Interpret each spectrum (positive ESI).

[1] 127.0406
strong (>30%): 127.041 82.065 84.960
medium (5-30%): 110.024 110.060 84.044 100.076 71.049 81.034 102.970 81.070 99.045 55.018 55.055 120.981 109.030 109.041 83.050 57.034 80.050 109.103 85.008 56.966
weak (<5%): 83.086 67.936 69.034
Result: Losses from the precursor: CO to 99.045. Fragments with one fitting formula: 109.030 C6H5O2+, 99.045 C5H7O2+, 83.050 C5H7O+, 69.034 C4H5O+, 57.034 C3H5O+, 55.055 C4H7+, 55.018 C3H3O+. RT = 189 s

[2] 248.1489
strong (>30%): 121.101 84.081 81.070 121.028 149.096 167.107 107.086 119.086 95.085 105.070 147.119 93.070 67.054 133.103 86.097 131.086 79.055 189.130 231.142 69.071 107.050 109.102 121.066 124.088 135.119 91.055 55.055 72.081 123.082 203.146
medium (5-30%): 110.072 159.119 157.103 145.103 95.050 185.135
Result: Fragments: 149.096 C10H13O+, 121.028 C7H5O2+, 84.081 C5H10N+, 81.070 C6H9+. Tentative composition C11H22NO5+. RT = 187 s

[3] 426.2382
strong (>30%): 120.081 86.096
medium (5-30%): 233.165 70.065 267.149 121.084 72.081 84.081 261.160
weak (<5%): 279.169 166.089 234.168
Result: Peaks explained: 233.165 C14H21N2O+, 120.081 C8H10N+, 86.096 C5H12N+, 70.065 C4H8N+. [M+H]+ of C24H31N3O4; a weak lead is Leu-Phe-Phe, CC(C)CC(N)C(=O)NC(Cc1ccccc1)C(=O)NC(Cc1ccccc1)C(=O)O or something close to it. Class: Polypeptides. RT = 189 s.
Chance of each structure for C24H31N3O4 [M+H]+: Phe-Leu-Phe, CC(C)CC(NC(=O)C(N)Cc1ccccc1)C(=O)NC(Cc1ccccc1)C(=O)O: 0.25; Leu-Phe-Phe, CC(C)CC(N)C(=O)NC(Cc1ccccc1)C(=O)NC(Cc1ccccc1)C(=O)O: 0.14; Phe-Phe-Leu, CC(C)CC(NC(=O)C(Cc1ccccc1)NC(=O)C(N)Cc1ccccc1)C(=O)O: 0.04; Phe-Ile-Phe, CCC(C)C(NC(=O)C(N)Cc1ccccc1)C(=O)NC(Cc1ccccc1)C(=O)O: 0.03; something else: 0.54

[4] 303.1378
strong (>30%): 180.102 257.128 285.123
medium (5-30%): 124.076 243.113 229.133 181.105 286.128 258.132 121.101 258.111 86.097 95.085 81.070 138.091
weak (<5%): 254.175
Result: Tentative composition C13H23N2O4S+. RT = 187 s

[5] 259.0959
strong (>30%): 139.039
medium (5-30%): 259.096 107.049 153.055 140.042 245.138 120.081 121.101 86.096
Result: Assigned ions: 139.039 C7H7O3+, 107.049 C7H7O+. Ion C15H15O4+, likely [M+H]+ of C15H14O4; structure open. RT = 187 s.
Chance of each structure for C15H14O4 [M+H]+: Apigeniflavan, Oc1ccc(C2CCc3c(O)cc(O)cc3O2)cc1: 0.13; 5'-Hydroxyequol, Oc1ccc(C2COc3cc(O)cc(O)c3C2)cc1: 0.11; something else: 0.76

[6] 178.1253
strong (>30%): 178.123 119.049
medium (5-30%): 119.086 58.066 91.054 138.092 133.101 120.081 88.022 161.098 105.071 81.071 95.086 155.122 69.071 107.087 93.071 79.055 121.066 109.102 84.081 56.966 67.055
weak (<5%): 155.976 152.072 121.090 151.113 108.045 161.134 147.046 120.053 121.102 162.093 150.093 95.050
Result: Losses from the precursor: NH3 to 161.098. Fragments with one fitting formula: 107.087 C8H11+, 105.071 C8H9+, 95.086 C7H11+, 93.071 C7H9+, 81.071 C6H9+, 79.055 C6H7+, 69.071 C5H9+, 58.066 C3H8N+. RT = 188 s

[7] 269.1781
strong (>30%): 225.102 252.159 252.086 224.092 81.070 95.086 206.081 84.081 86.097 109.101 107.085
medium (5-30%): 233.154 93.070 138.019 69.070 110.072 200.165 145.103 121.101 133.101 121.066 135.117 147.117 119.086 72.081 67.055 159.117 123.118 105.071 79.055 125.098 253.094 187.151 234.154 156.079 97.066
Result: Fragments with one fitting formula: 109.101 C8H13+, 107.085 C8H11+, 95.086 C7H11+, 93.070 C7H9+, 86.097 C5H12N+, 84.081 C5H10N+, 81.070 C6H9+, 69.070 C5H9+. RT = 189 s

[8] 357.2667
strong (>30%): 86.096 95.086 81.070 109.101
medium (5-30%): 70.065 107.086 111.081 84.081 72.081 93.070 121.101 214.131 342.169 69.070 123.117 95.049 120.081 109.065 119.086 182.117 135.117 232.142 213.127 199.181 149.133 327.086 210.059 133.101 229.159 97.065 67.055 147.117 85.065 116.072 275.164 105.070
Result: Fragments with one fitting formula: 109.101 C8H13+, 107.086 C8H11+, 95.086 C7H11+, 86.096 C5H12N+, 84.081 C5H10N+, 81.070 C6H9+, 72.081 C4H10N+, 70.065 C4H8N+. RT = 189 s

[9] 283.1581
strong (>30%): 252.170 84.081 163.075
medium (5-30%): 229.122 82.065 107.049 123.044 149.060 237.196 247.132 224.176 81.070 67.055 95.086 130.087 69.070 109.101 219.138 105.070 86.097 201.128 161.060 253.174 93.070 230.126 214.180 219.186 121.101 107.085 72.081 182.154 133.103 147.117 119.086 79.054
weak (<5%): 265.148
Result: Fragments with one fitting formula: 109.101 C8H13+, 105.070 C8H9+, 95.086 C7H11+, 84.081 C5H10N+, 82.065 C5H8N+, 81.070 C6H9+, 69.070 C5H9+, 67.055 C5H7+. RT = 188 s

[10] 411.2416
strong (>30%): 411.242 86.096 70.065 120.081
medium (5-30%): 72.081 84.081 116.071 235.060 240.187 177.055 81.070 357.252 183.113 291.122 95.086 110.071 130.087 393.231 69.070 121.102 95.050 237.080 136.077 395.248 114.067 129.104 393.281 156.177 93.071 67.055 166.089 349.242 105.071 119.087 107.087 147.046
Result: Losses from the precursor: H2O to 393.231. Fragments with one fitting formula: 120.081 C8H10N+, 116.071 C5H10NO2+, 95.086 C7H11+, 86.096 C5H12N+, 84.081 C5H10N+, 81.070 C6H9+, 72.081 C4H10N+, 70.065 C4H8N+. RT = 188 s

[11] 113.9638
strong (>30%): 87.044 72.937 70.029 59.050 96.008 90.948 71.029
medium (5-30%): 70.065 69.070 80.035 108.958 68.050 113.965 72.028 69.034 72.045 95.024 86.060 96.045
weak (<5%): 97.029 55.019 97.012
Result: Probably not a sample metabolite as such: iron adduct ion, FeC2H4NO+. RT = 188 s

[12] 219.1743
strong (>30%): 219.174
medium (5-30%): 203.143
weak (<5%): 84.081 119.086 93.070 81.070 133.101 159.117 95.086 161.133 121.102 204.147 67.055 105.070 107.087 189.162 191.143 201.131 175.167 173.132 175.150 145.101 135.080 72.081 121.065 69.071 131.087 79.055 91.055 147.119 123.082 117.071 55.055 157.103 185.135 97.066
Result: Losses from the precursor: C2H4 to 191.143, C2H6O to 173.132. Fragments with one fitting formula: 161.133 C12H17+, 159.117 C12H15+, 133.101 C10H13+, 119.086 C9H11+, 95.086 C7H11+, 93.070 C7H9+, 81.070 C6H9+, 67.055 C5H7+. RT = 187 s

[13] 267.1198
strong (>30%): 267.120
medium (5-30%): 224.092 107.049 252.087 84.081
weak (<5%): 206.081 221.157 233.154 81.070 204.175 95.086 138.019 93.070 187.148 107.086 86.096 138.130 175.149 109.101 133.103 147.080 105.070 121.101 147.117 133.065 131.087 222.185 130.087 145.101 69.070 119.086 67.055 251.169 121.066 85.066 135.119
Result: Fragments with one fitting formula: 109.101 C8H13+, 107.086 C8H11+, 105.070 C8H9+, 95.086 C7H11+, 93.070 C7H9+, 86.096 C5H12N+, 84.081 C5H10N+, 81.070 C6H9+. RT = 186 s

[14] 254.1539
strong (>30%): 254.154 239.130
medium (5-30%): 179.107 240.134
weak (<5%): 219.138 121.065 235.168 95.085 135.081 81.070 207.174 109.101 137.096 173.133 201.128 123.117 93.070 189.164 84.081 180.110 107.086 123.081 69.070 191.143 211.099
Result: Main product ions: 121.065 C8H9O+, 95.085 C7H11+. Tentative composition C17H20NO+. RT = 188 s

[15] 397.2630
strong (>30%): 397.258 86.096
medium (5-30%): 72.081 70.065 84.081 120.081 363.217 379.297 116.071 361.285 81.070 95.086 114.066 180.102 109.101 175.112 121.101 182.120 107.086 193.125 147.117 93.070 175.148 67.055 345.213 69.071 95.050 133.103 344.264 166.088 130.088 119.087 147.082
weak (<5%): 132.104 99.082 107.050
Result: Losses from the precursor: HCl to 361.285. Fragments with one fitting formula: 120.081 C8H10N+, 116.071 C5H10NO2+, 95.086 C7H11+, 86.096 C5H12N+, 84.081 C5H10N+, 81.070 C6H9+, 72.081 C4H10N+, 70.065 C4H8N+. RT = 190 s

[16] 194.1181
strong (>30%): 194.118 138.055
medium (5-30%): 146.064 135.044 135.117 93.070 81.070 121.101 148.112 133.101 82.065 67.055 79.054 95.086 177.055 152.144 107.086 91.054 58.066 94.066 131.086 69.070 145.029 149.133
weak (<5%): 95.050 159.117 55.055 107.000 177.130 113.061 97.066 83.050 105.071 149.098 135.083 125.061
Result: Assigned ions: 148.112 C10H14N+, 138.055 C7H8NO2+, 135.117 C10H15+, 135.044 C8H7O2+, 93.070 C7H9+, 81.070 C6H9+. Tentative composition C11H16NO2+. RT = 188 s

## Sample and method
Organism or sample type: Mus musculus
Instrument: Q-Exactive
Preparation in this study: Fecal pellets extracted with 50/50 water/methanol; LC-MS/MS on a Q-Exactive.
Treatment: intermittent hypoxia (IHH)
Cage: 6
Latitude and longitude as deposited: 32.84 N, 117.26 W
Medium: high-fat diet
Material: feces
Extract: 50/50 water/methanol
Dose: 6 weeks
Genotype: LDLR knockout
Setting: In chamber
Time: collection 1
Title: Mouse Fecal Metabolites
MassIVE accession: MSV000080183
